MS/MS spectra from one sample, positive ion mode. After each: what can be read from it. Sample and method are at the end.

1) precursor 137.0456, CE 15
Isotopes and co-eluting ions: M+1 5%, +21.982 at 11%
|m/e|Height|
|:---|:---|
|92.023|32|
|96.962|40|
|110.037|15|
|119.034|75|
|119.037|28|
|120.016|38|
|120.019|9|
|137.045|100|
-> Composition C5H5N4O+; not identified further. A better scan would help confirm this. It comes off at 1.0 min.

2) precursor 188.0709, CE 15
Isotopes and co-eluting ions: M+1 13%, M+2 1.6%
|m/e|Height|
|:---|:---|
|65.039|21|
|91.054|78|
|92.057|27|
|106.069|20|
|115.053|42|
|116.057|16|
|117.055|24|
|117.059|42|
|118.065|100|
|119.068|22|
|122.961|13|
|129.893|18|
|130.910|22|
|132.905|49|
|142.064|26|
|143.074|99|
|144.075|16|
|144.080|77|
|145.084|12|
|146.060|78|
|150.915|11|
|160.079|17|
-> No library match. No confident formula. It comes off at 1.2 min.

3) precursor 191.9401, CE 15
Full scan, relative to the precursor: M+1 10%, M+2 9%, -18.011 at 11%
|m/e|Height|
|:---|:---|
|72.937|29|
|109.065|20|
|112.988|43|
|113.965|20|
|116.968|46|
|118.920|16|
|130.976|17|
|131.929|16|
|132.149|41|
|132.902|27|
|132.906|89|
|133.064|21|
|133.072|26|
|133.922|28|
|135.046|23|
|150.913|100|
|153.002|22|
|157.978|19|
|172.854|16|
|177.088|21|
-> Reads as inorganic or metal-containing ion. A better scan would help confirm this. Confidence 0.78. It comes off at 1.2 min.

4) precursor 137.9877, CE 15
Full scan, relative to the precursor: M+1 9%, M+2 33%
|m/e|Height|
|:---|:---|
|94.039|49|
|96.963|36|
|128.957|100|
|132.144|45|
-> Reads as inorganic or metal-containing ion. A better scan would help confirm this. Confidence 0.78. It comes off at 1.2 min.

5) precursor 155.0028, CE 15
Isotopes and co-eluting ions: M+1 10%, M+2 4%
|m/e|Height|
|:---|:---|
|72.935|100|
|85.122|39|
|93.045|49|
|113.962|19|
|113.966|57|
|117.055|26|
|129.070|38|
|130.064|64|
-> Reads as inorganic or metal-containing ion. A better scan would help confirm this. Confidence 0.78. It comes off at 1.3 min.

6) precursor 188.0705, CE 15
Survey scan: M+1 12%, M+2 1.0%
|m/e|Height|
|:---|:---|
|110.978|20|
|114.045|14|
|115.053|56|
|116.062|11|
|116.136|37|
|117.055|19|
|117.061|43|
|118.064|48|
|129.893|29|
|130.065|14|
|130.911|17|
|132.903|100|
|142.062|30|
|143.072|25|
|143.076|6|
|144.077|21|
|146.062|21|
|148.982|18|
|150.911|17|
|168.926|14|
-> Composition C11H10NO2+; not identified further. A better scan would help confirm this. Much of the strong signal is not assigned to this ion. It comes off at 1.4 min.

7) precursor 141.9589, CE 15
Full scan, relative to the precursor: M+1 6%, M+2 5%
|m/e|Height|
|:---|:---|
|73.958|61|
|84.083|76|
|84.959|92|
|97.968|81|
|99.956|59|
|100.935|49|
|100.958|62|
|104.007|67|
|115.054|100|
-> Reads as inorganic or metal-containing ion. A better scan would help confirm this. Confidence 0.78. It comes off at 1.4 min.

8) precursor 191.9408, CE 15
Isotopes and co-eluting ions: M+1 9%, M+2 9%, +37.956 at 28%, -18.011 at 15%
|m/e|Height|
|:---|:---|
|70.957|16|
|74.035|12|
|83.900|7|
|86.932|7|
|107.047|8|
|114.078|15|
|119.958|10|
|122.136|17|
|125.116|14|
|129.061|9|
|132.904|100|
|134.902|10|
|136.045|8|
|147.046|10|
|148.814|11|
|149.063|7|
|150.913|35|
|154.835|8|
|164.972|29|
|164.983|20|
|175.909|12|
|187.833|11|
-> Reads as inorganic or metal-containing ion. A better scan would help confirm this. Confidence 0.78. It comes off at 1.5 min.

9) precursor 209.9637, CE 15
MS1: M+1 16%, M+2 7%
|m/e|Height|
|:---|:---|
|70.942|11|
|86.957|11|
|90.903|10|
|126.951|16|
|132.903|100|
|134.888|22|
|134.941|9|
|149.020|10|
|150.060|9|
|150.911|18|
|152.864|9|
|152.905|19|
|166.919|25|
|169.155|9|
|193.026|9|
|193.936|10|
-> Reads as inorganic or metal-containing ion. A better scan would help confirm this. Confidence 0.78. It comes off at 1.5 min.

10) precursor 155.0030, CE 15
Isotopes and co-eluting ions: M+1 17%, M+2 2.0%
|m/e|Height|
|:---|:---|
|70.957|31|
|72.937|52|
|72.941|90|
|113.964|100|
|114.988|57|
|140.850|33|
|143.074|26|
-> Reads as inorganic or metal-containing ion. Confidence 0.80. It comes off at 1.5 min.

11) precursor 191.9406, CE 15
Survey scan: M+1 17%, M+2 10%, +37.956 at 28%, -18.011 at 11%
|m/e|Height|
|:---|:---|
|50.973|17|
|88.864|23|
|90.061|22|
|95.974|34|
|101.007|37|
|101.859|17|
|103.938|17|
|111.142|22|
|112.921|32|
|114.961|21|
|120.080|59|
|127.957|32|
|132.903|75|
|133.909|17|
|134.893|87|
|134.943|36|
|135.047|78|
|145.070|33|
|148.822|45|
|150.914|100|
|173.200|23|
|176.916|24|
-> Reads as inorganic or metal-containing ion. A better scan would help confirm this. Confidence 0.78. It comes off at 1.6 min.

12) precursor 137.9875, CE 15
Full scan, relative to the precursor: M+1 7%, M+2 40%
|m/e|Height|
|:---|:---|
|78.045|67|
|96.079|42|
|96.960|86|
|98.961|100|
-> Reads as inorganic or metal-containing ion. A better scan would help confirm this. Confidence 0.78. It comes off at 1.6 min.

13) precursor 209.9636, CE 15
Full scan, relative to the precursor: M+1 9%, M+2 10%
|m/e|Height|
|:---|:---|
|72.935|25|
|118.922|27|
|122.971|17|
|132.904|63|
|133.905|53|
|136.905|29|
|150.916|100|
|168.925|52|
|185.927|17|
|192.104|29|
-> Reads as inorganic or metal-containing ion. A better scan would help confirm this. Confidence 0.78. It comes off at 1.6 min.

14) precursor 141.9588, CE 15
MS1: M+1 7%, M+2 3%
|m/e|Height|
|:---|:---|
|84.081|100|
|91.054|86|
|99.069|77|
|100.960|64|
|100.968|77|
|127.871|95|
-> Reads as inorganic or metal-containing ion. A better scan would help confirm this. Confidence 0.78. It comes off at 1.7 min.

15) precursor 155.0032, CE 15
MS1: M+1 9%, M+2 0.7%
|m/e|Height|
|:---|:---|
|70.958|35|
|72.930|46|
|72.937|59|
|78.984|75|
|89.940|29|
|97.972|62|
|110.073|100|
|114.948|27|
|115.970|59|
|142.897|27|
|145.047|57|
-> Reads as inorganic or metal-containing ion. A better scan would help confirm this. Confidence 0.76. It comes off at 1.7 min.

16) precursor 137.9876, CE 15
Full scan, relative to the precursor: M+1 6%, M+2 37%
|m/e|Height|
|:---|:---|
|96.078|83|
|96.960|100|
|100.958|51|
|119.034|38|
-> Reads as inorganic or metal-containing ion. A better scan would help confirm this. Confidence 0.78. It comes off at 1.7 min.

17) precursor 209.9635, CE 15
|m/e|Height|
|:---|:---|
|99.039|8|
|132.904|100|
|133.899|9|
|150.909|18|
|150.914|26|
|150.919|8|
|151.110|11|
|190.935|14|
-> Reads as inorganic or metal-containing ion. A better scan would help confirm this. Confidence 0.78. It comes off at 1.8 min.

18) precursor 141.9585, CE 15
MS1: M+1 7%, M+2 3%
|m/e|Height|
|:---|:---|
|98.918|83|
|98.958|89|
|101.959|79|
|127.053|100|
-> Reads as inorganic or metal-containing ion. A better scan would help confirm this. Confidence 0.78. It comes off at 1.8 min.

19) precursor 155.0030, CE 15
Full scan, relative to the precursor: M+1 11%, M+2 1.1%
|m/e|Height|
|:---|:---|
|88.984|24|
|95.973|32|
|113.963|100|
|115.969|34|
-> Reads as inorganic or metal-containing ion. A better scan would help confirm this. Confidence 0.78. It comes off at 1.8 min.

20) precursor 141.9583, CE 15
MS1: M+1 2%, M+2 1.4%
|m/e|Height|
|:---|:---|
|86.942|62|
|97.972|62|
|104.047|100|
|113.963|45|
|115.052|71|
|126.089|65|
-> Reads as inorganic or metal-containing ion. A better scan would help confirm this. Confidence 0.74. It comes off at 2.0 min.

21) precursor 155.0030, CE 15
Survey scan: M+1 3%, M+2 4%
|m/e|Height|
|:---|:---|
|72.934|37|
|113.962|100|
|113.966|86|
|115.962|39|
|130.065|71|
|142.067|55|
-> Reads as inorganic or metal-containing ion. Confidence 0.80. It comes off at 2.0 min.

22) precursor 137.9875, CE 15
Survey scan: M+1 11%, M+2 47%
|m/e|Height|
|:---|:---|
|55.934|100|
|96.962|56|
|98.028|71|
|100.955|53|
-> Reads as inorganic or metal-containing ion. A better scan would help confirm this. Confidence 0.78. It comes off at 2.2 min.

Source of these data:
MS platform: Waters SYNAPT G2-S
